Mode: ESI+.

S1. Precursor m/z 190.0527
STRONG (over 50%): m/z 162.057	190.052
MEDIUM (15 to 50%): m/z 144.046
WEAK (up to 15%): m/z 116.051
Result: Best ion formula, uncertain: C7H12NO3S+. A better scan would help confirm this. Elutes at 4.7 min.

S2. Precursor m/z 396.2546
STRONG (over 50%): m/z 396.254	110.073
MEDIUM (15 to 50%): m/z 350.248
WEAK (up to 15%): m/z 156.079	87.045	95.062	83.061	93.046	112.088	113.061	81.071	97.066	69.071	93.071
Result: Neutral losses: CH2O2 to 350.248. Small ions: 95.062 C5H7N2+, 87.045 C4H7O2+, 83.061 C4H7N2+, 81.071 C6H9+, 69.071 C5H9+. Elutes at 4.7 min.

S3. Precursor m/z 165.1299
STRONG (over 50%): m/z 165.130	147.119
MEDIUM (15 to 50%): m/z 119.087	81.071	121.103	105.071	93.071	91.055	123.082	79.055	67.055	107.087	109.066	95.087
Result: Neutral losses: H2O to 147.119, C3H6 to 123.082, C2H6O to 119.087, C4H8 to 109.066. Small ions: 93.071 C7H9+, 91.055 C7H7+, 81.071 C6H9+, 79.055 C6H7+, 67.055 C5H7+. Elutes at 4.7 min.

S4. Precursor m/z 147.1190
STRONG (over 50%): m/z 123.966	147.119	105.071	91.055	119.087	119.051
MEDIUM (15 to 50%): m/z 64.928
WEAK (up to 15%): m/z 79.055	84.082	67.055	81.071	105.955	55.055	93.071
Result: Neutral losses: C2H4 to 119.087, C3H6 to 105.071, C4H8 to 91.055, C5H8 to 79.055. Small ions: 81.071 C6H9+, 79.055 C6H7+, 67.055 C5H7+. Elutes at 4.7 min.

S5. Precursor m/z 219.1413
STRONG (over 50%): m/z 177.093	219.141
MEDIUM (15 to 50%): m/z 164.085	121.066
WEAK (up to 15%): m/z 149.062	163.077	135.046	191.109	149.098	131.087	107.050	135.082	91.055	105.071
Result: Neutral losses: C3H6 to 177.093, C4H8 to 163.077. Elutes at 4.7 min.

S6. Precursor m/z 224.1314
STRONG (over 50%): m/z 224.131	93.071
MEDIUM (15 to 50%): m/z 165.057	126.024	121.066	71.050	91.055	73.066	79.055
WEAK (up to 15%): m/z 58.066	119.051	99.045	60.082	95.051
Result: Neutral losses: C3H9N to 165.057. Small ions: 73.066 C4H9O+, 60.082 C3H10N+, 58.066 C3H8N+. Elutes at 4.7 min.

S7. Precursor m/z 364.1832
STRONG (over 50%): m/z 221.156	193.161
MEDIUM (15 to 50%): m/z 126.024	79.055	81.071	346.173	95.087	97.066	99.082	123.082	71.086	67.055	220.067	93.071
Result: Neutral losses: H2O to 346.173. Small ions: 99.082 C6H11O+, 97.066 C6H9O+, 81.071 C6H9+, 79.055 C6H7+, 71.086 C5H11+, 67.055 C5H7+. Elutes at 4.7 min.

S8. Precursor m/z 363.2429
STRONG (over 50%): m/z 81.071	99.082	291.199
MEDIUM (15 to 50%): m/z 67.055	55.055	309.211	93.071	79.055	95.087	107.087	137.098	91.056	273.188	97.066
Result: Neutral losses: 3 H2O to 309.211. Small ions: 81.071 C6H9+, 79.055 C6H7+, 67.055 C5H7+, 55.055 C4H7+. Elutes at 4.7 min.

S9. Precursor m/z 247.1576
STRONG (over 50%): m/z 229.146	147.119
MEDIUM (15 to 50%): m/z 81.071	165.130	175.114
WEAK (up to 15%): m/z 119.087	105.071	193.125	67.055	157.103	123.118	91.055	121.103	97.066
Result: Neutral losses: H2O to 229.146, 3 H2O to 193.125. Small ions: 81.071 C6H9+, 67.055 C5H7+. Elutes at 4.7 min.

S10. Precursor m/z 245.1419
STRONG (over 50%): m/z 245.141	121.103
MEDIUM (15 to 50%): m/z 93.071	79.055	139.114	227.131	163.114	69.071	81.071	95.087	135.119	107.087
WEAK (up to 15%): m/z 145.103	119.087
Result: Neutral losses: H2O to 227.131. Small ions: 95.087 C7H11+, 81.071 C6H9+, 79.055 C6H7+, 69.071 C5H9+. Elutes at 4.7 min.

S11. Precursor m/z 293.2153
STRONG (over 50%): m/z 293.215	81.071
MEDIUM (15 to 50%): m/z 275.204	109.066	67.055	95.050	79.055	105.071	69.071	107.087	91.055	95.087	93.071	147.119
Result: Best ion formula, uncertain: C14H30NO5+. The selected precursor is its M+1 isotope peak. Elutes at 4.8 min.

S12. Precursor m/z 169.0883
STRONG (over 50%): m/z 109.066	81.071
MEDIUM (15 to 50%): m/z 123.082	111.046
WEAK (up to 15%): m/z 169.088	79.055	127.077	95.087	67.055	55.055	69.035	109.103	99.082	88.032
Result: Neutral losses: CH2O2 to 123.082, C2H4O2 to 109.066. Small ions: 95.087 C7H11+, 81.071 C6H9+, 79.055 C6H7+. Elutes at 4.8 min.

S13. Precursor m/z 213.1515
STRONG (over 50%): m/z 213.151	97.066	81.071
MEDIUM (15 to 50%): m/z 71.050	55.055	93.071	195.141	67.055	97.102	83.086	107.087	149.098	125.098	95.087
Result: Neutral losses: H2O to 195.141. Small ions: 97.102 C7H13+, 95.087 C7H11+, 93.071 C7H9+, 81.071 C6H9+. Elutes at 4.8 min.

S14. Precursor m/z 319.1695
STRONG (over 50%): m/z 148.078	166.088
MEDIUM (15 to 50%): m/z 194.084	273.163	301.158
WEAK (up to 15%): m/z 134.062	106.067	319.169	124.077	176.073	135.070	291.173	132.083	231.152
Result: Neutral losses: H2O to 301.158, CH2O2 to 273.163. Elutes at 4.8 min.

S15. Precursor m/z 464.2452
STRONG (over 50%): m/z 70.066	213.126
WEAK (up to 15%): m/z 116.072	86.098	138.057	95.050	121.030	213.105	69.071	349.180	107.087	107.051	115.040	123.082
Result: Small ions: 86.098 C5H12N+, 70.066 C4H8N+. Elutes at 4.8 min.

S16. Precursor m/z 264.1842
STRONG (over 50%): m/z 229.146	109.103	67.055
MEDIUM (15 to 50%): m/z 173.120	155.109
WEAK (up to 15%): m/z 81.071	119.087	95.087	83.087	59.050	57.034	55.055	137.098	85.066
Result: Neutral losses: H2O + NH3 to 229.146, C3H9NO2 to 173.120. Small ions: 83.087 C6H11+, 59.050 C3H7O+, 57.034 C3H5O+. Elutes at 4.8 min.

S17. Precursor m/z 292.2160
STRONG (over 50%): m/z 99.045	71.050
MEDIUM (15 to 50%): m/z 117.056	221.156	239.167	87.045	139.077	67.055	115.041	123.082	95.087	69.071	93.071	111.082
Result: Small ions: 87.045 C4H7O2+, 71.050 C4H7O+, 69.071 C5H9+, 67.055 C5H7+. Elutes at 4.8 min.

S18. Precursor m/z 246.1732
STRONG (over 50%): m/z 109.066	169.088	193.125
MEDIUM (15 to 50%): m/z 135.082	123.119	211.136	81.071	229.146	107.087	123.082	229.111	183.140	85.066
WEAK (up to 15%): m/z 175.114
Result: Neutral losses: NH3 to 229.146, H2O + NH3 to 211.136. Small ions: 81.071 C6H9+. Elutes at 4.8 min.

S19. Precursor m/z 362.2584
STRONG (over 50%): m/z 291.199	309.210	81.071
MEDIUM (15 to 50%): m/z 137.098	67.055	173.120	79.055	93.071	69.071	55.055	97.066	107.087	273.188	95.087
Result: Small ions: 95.087 C7H11+, 81.071 C6H9+, 79.055 C6H7+, 69.071 C5H9+, 67.055 C5H7+, 55.055 C4H7+. Elutes at 4.8 min.

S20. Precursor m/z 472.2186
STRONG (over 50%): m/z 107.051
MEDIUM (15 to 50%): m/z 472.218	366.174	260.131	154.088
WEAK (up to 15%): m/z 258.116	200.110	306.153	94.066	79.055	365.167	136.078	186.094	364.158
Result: Best ion formula, uncertain: C22H34NO10+. A better scan would help confirm this. Elutes at 4.9 min.

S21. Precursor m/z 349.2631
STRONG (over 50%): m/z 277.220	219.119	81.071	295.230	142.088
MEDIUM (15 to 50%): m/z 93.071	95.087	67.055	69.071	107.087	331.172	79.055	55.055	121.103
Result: Neutral losses: 3 H2O to 295.230. Small ions: 95.087 C7H11+, 81.071 C6H9+, 79.055 C6H7+, 69.071 C5H9+, 67.055 C5H7+, 55.055 C4H7+. Elutes at 4.9 min.

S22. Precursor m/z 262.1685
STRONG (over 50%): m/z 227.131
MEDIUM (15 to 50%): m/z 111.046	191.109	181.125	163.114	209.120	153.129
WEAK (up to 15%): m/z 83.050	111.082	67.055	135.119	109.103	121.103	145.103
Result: Neutral losses: H2O + NH3 to 227.131. Small ions: 83.050 C5H7O+, 67.055 C5H7+. Elutes at 4.9 min.

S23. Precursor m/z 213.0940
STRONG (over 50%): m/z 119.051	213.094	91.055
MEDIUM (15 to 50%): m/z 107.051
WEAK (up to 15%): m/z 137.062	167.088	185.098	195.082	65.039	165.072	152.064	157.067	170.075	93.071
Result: Small ions: 91.055 C7H7+, 65.039 C5H5+. Elutes at 4.9 min.

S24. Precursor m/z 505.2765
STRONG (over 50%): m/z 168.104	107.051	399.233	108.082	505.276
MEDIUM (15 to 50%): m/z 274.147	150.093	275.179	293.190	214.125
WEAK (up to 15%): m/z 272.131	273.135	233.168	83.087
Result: Small ions: 83.087 C6H11+. Elutes at 4.9 min.

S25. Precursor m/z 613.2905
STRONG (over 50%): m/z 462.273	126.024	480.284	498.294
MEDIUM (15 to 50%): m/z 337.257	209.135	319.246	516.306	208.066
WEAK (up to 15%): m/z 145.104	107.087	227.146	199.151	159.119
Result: No confident match or formula. Elutes at 4.9 min.

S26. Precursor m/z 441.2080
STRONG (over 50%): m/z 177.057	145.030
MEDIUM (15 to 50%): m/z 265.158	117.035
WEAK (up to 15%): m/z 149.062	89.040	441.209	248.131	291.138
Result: Small ions: 89.040 C7H5+. Elutes at 4.9 min.

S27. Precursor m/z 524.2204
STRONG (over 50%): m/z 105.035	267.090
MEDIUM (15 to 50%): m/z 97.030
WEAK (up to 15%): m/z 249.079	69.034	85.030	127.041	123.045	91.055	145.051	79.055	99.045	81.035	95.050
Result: Small ions: 85.030 C4H5O2+, 69.034 C4H5O+. Elutes at 4.9 min.

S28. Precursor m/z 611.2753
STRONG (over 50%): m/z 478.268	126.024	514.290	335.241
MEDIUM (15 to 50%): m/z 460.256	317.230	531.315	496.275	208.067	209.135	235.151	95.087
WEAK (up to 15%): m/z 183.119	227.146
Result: Small ions: 95.087 C7H11+. Elutes at 5.0 min.

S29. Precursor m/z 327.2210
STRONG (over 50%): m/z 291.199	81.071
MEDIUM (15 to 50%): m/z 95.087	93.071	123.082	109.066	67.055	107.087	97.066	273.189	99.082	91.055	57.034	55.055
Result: Neutral losses: 2 H2O to 291.199, 3 H2O to 273.189. Small ions: 99.082 C6H11O+, 81.071 C6H9+, 67.055 C5H7+, 57.034 C3H5O+, 55.055 C4H7+. Elutes at 5.0 min.

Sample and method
Organism or sample type: Mus musculus
Mass spectrometer: Q Exactive
Project: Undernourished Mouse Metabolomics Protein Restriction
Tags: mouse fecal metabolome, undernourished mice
